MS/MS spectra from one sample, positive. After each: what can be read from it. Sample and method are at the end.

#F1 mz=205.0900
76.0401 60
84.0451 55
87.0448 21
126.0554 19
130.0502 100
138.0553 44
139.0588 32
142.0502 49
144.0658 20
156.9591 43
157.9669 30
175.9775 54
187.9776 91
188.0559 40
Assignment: [M+H-H2O]+ of C8H15NO6; a weak lead is N-acetylglucosamine, CC(=O)NC1C(O)OC(CO)C(O)C1O or something close to it. What was isolated is the M+1 isotope of that ion. Estimated probability 0.60. RT 0.3 min.

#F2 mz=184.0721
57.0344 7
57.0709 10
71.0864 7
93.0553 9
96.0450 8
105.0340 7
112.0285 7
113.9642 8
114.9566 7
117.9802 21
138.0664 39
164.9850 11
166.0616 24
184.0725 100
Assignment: C7H10N3O3+; most likely C7H9N3O3 as [M+H]+. No structure assigned. RT 0.8 min.

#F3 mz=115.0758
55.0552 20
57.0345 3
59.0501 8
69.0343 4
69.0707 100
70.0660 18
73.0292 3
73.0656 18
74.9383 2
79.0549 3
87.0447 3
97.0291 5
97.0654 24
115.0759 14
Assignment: Mass differences fit H2O to 97.0654, C2H2O to 73.0656, CH2O2 to 69.0707, C2H4O2 to 55.0552. Small ions: 97.0654 C6H9O+, 73.0656 C4H9O+, 70.0660 C4H8N+, 69.0707 C5H9+, 59.0501 C3H7O+, 55.0552 C4H7+. Often a marker: 70.0660 (proline immonium); isomers are possible. Formula: undetermined. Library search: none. RT 0.9 min.

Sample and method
Sample origin: Mus musculus
Mass spectrometer: Q-Exactive
Preparation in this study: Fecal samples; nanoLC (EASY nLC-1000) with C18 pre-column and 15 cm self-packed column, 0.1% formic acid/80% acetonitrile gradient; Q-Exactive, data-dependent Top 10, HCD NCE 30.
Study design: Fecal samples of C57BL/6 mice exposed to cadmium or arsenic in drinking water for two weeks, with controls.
This injection: material: feces; medium: drinking water; time: 2 weeks exposure; method: nanoLC Q-Exactive positive DDA; strain: C57BL/6
Study: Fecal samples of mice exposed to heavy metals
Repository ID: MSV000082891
